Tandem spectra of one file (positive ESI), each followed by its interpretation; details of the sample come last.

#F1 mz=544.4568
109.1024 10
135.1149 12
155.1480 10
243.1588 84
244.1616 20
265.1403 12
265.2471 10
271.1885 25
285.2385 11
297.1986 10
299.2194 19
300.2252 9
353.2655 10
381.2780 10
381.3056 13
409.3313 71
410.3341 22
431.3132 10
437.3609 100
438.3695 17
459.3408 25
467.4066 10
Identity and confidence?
Ion formula probably C31H62NO6+. Much of the strong signal is not assigned to this ion. Observed at 652 s.

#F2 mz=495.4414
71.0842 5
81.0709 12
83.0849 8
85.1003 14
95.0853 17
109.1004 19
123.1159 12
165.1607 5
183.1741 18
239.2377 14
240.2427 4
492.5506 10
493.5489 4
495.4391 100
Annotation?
Ion formula probably C31H59O4+. Observed at 678 s.
Annotated peaks: 71.0842 = C5H11+; 83.0849 = C6H11+; 85.1003 = C6H13+; 95.0853 = C7H11+; 109.1004 = C8H13+; 123.1159 = C9H15+; 183.1741 = C12H23O+; 495.4391 = C31H59O4+ precursor

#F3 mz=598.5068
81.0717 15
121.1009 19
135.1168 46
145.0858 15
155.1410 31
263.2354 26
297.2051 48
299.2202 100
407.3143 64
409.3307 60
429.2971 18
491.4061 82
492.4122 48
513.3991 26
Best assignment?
By mass alone: 145.0858 C7H13O3+, 135.1168 C10H15+, 121.1009 C9H13+. No confident formula. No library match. Observed at 682 s.

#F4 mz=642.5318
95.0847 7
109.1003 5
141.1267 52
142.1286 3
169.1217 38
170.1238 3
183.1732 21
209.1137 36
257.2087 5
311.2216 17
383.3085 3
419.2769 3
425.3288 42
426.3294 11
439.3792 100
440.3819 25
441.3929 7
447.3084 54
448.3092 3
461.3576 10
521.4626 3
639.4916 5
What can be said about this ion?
The ion is C37H72NO7+. This ion alone may not settle the call. Observed at 689 s.

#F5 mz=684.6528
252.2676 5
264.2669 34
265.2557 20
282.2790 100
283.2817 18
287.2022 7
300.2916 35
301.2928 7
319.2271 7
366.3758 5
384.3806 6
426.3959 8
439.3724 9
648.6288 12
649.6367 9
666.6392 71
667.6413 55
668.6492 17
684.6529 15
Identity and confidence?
C42H86NO5+; most likely C42H85NO5 as [M+H]+. No structure assigned. Likely class: Sphingolipids. Estimated probability 0.97. Observed at 690 s.
Annotated peaks: 252.2676 = C17H34N+; 264.2669 = C18H34N+; 282.2790 = C18H36NO+; 384.3806 = C24H50NO2+; 648.6288 = C42H82NO3+ (2 H2O lost); 666.6392 = C42H84NO4+ (H2O lost); 684.6529 = C42H86NO5+ precursor

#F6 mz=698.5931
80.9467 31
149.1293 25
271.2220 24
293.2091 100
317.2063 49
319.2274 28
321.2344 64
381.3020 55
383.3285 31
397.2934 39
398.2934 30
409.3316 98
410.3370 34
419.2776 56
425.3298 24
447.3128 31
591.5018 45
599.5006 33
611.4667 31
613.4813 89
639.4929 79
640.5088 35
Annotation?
Ion formula probably C41H80NO7+. Observed at 696 s.

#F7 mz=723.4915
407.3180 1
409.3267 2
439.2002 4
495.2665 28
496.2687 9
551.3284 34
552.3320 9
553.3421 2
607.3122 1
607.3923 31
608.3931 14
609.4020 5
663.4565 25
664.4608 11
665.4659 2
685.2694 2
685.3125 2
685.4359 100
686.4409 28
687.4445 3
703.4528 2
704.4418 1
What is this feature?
Ion formula probably C41H72O8P+. A better scan would help confirm this. Much of the strong signal is not assigned to this ion. Observed at 708 s.

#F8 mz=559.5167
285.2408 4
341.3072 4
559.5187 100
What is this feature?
The ion is C34H68N2NaO2+. This ion alone may not settle the call. Observed at 718 s.

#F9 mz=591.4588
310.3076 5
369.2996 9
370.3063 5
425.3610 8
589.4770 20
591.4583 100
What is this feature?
Ion formula probably C34H64NaO6+. Observed at 719 s.

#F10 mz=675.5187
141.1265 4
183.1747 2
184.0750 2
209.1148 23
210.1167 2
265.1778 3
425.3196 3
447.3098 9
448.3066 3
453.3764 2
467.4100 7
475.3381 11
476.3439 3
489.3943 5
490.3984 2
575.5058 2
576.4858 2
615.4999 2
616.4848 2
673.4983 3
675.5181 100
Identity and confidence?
Ion formula probably C39H72NaO7+. Observed at 724 s.
Annotated peaks: 141.1265 = C9H17O+; 209.1148 = C10H18NaO3+; 425.3196 = C23H46NaO5+; 467.4100 = C29H55O4+; 475.3381 = C27H48NaO5+; 489.3943 = C31H53O4+; 675.5181 = C39H72NaO7+ precursor

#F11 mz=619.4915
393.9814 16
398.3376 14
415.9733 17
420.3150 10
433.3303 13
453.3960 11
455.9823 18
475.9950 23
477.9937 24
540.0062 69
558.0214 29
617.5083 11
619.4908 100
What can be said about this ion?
The ion is C36H68NaO6+. A better scan would help confirm this. Much of the strong signal is not assigned to this ion. Observed at 759 s.

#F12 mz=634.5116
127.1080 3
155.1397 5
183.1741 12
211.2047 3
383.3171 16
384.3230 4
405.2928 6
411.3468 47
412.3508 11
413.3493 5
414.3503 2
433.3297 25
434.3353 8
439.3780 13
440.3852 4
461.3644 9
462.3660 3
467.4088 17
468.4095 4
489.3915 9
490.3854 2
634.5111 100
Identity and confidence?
Ion formula probably C37H70NaO6+. Observed at 792 s.

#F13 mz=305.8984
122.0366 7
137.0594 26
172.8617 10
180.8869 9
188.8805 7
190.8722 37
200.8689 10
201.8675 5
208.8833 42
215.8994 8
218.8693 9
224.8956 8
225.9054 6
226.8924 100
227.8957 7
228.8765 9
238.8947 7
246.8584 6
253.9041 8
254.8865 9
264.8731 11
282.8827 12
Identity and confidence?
Reads as inorganic or metal-containing ion. Estimated probability 0.80. Observed at 798 s.

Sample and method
Source given for the study: food metagenome
Acquired on: maXis
Run details: food category: food_source_plant; setting: solid material, frozen; material: Chocolate_white; extract: ethanol-water (19:1); method: C18 reverse phase UHPLC, ESI positive, Bruker maXis impact HD
Data set: GFOP - Food - Beverage - Data set 1
Tags: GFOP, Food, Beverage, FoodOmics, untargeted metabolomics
